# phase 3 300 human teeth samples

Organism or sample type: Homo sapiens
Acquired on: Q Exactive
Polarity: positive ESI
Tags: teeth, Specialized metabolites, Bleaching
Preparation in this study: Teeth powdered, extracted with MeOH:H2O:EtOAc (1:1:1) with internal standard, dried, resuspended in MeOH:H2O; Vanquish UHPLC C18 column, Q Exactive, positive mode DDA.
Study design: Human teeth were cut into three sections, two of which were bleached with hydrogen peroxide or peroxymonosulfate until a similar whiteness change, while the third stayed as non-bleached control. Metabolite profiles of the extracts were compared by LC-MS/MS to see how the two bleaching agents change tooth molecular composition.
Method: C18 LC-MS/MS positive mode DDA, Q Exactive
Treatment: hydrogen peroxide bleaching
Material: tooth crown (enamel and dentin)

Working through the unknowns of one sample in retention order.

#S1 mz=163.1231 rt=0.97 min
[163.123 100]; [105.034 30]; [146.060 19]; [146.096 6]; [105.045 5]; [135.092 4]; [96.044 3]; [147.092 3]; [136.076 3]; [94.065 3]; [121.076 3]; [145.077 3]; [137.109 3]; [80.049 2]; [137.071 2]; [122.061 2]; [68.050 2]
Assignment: Composition C10H15N2+; not identified further.

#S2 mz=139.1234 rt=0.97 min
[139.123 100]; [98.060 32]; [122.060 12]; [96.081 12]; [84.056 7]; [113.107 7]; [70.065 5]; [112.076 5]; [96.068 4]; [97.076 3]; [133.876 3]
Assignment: Tentative composition C8H15N2+. A better scan would help confirm this.

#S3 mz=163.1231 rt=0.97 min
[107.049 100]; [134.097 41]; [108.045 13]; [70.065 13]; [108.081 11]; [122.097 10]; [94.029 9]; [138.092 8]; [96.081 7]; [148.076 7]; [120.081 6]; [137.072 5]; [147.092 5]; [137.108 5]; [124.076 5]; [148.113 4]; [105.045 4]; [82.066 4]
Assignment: Tentative composition C10H15N2+. Possibly formed in the source. Some main peaks are unassigned, so the spectrum may be mixed.

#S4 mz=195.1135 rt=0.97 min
[179.118 100]; [151.087 63] [C8H11N2O+ (loss of C2H4O)]; [70.065 61] [C4H8N+ (loss of C6H7NO2)]; [179.082 53] [C9H11N2O2+ (loss of CH4)]; [134.097 36] [C9H12N+ (loss of CH3NO2)]; [137.071 35] [C7H9N2O+ (loss of C3H6O)]; [137.108 27] [C8H13N2+ (loss of C2H2O2)]; [138.092 22] [C8H12NO+ (loss of C2H3NO)]; [84.081 21] [C5H10N+ (loss of C5H5NO2)]; [152.107 20] [C9H14NO+ (loss of HNCO)]; [180.102 20]; [94.029 18] [C5H4NO+ (loss of C5H11NO)]; [98.060 17] [C5H8NO+ (loss of C5H7NO)]; [86.060 17] [C4H8NO+ (loss of C6H7NO)]; [165.065 15]; [178.086 14] [C10H12NO2+ (loss of NH3)]; [125.071 14] [C6H9N2O+ (loss of C4H6O)]; [103.087 13] [C4H11N2O+ (loss of C6H4O)]
Assignment: Ion C10H15N2O2+, likely [M+H]+ of C10H14N2O2; structure open. A better scan would help confirm this. Confidence 0.70.
Ranked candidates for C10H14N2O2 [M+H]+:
O=C1C2CCCN2C(=O)C2CCCN12 (21%)
other (79%)

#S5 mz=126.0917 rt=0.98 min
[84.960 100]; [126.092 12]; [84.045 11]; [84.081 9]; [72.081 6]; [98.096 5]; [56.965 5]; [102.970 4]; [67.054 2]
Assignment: Tentative composition C7H12NO+. This ion alone may not settle the call. Some main peaks are unassigned, so the spectrum may be mixed.

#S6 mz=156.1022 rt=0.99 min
[156.102 100] [precursor]; [86.097 72] [C5H12N+ (loss of C3H2O2)]; [125.071 68]; [114.092 58] [C6H12NO+ (loss of C2H2O)]; [138.091 37] [C8H12NO+ (loss of H2O)]; [72.081 36] [C4H10N+ (loss of C4H4O2)]; [98.060 20] [C5H8NO+ (loss of C3H6O)]; [124.076 19] [C7H10NO+ (loss of CH4O)]; [99.080 18] [C6H11O+ (loss of C2H3NO)]; [82.065 17] [C5H8N+ (loss of C3H6O2)]; [70.065 14] [C4H8N+ (loss of C4H6O2)]; [97.065 14] [C6H9O+ (loss of C2H5NO)]; [128.118 13]; [106.992 13]; [112.076 12] [C6H10NO+ (loss of C2H4O)]; [69.034 9] [C4H5O+ (loss of C4H9NO)]; [88.076 7] [C4H10NO+ (loss of C4H4O)]; [71.050 7] [C4H7O+ (loss of C4H7NO)]
Assignment: Ion C8H14NO2+, likely [M+H]+ of C8H13NO2; structure open. Confidence 0.85.

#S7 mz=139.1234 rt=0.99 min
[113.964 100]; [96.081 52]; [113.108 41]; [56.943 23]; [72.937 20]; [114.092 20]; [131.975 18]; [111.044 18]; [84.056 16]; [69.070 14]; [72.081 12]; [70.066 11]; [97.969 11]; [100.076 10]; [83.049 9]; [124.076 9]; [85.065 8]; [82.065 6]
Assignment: Tentative composition C8H15N2+. A better scan would help confirm this. Some main peaks are unassigned, so the spectrum may be mixed.

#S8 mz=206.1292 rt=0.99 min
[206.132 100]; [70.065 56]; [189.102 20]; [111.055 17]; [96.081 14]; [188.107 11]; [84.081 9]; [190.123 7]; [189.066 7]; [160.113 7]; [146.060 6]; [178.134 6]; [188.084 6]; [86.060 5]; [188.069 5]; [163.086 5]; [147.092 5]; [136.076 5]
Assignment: Mass differences fit NH3 to 189.102, CO to 178.134. Formula candidates: C11H16N3O+ (74% of fragment height). The first would be C11H15N3O as [M+H]+. Assuming C11H16N3O+: fragments: 189.102 C11H13N2O+, 178.134 C10H16N3+, 163.086 C9H11N2O+, 147.092 C9H11N2+, 146.060 C9H8NO+, 136.076 C8H10NO+, 111.055 C5H7N2O+, 96.081 C6H10N+, 86.060 C4H8NO+, 84.081 C5H10N+, 70.065 C4H8N+. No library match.

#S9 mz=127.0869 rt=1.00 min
[84.081 100] [C5H10N+ (loss of HNCO)]; [127.087 52] [precursor]; [84.960 51]; [110.060 37] [C6H8NO+ (loss of NH3)]; [84.045 36] [C4H6NO+ (loss of C2H5N)]; [67.055 30] [C5H7+ (loss of CH4N2O)]; [86.096 18]; [82.065 17] [C5H8N+ (loss of CH3NO)]; [72.081 14] [C4H10N+ (loss of C2HNO)]; [56.050 11] [C3H6N+ (loss of C3H5NO)]; [70.066 11] [C4H8N+ (loss of C2H3NO)]; [81.070 10]; [98.097 8]; [69.034 7] [C4H5O+ (loss of C2H6N2)]; [109.065 7]; [100.024 6]; [109.029 5]; [100.076 5] [C5H10NO+ (loss of HCN)]
Assignment: Ion C6H11N2O+, likely [M+H]+ of C6H10N2O; structure open. Confidence 0.78.

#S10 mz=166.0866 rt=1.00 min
[107.049 100] [C7H7O+ (loss of C2H5NO)]; [84.960 62]; [166.086 14] [precursor]; [150.055 14] [C8H8NO2+ (loss of CH4)]; [122.061 13] [C7H8NO+ (loss of C2H4O)]; [108.053 9]; [135.100 9]; [94.029 7] [C5H4NO+ (loss of C4H8O)]; [125.986 6]; [108.044 6] [C6H6NO+ (loss of C3H6O)]; [149.107 6]; [126.055 5] [C6H8NO2+ (loss of C3H4)]; [70.065 5] [C4H8N+ (loss of C5H4O2)]; [125.071 5]; [150.092 5]; [135.055 5]; [138.092 4] [C8H12NO+ (loss of CO)]; [105.034 4] [C7H5O+ (loss of C2H7NO)]
Assignment: Ion C9H12NO2+, likely [M+H]+ of C9H11NO2; structure open. Confidence 0.75.

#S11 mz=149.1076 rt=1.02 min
[149.108 100] [precursor]; [105.034 9]; [105.070 4] [C8H9+ (loss of CH4N2)]; [132.081 3] [C9H10N+ (loss of NH3)]; [91.054 3] [C7H7+ (loss of C2H6N2)]; [122.060 2]; [107.061 2] [C6H7N2+ (loss of C3H6)]; [121.077 2] [C7H9N2+ (loss of C2H4)]; [106.066 1] [C7H8N+ (loss of C2H5N)]; [109.036 1]; [118.861 1]; [109.055 1]
Assignment: Tentative composition C9H13N2+. Confidence 0.79.
Ranked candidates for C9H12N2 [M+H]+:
3-phenylpropanimidamide, N=C(N)CCc1ccccc1 (15%)
3,4-dihydro-1H-isoquinolin-2-amine, NN1CCc2ccccc2C1 (3%)
other (82%)

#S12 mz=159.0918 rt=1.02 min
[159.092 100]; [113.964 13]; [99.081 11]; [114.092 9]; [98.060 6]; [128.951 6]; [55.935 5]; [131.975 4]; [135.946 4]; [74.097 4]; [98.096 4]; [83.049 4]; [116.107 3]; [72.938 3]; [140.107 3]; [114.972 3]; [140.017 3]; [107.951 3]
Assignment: Tentative composition C10H11N2+. A better scan would help confirm this.

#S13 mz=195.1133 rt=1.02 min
[179.118 100]; [179.082 75] [C9H11N2O2+ (loss of CH4)]; [151.087 70] [C8H11N2O+ (loss of C2H4O)]; [70.065 59] [C4H8N+ (loss of C6H7NO2)]; [125.071 45] [C6H9N2O+ (loss of C4H6O)]; [137.071 40] [C7H9N2O+ (loss of C3H6O)]; [94.029 38] [C5H4NO+ (loss of C5H11NO)]; [112.076 28] [C6H10NO+ (loss of C4H5NO)]; [152.071 22] [C8H10NO2+ (loss of C2H5N)]; [137.108 21] [C8H13N2+ (loss of C2H2O2)]; [138.092 20] [C8H12NO+ (loss of C2H3NO)]; [180.103 19]; [153.066 17] [C7H9N2O2+ (loss of C3H6)]; [138.056 17] [C7H8NO2+ (loss of C3H7N)]; [165.103 16] [C9H13N2O+ (loss of CH2O)]; [124.076 16] [C7H10NO+ (loss of C3H5NO)]; [165.066 15] [C8H9N2O2+ (loss of C2H6)]; [155.118 15]
Assignment: Ion C10H15N2O2+, likely [M+H]+ of C10H14N2O2; structure open. A better scan would help confirm this. Confidence 0.73.

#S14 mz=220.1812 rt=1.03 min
[123.092 100] [C7H11N2+ (loss of C6H11N)]; [193.171 20] [C12H21N2+ (loss of HCN)]; [220.180 19] [precursor]; [70.066 15] [C4H8N+ (loss of C9H14N2)]; [175.087 15]; [124.112 11] [C8H14N+ (loss of C5H8N2)]; [202.099 10]; [203.118 9]; [109.076 9] [C6H9N2+ (loss of C7H13N)]; [84.081 5] [C5H10N+ (loss of C8H12N2)]; [189.102 5]; [160.087 4]; [192.114 4]; [203.082 3]; [96.081 3]; [174.128 3]; [113.071 3]; [137.108 2]
Assignment: Tentative composition C13H22N3+. Confidence 0.81.

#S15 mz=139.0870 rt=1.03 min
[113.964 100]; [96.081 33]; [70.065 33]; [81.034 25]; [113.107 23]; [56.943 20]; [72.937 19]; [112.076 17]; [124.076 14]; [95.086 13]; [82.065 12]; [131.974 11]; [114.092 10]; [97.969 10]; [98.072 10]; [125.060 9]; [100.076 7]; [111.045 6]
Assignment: Tentative composition C7H11N2O+. Some main peaks are unassigned, so the spectrum may be mixed.
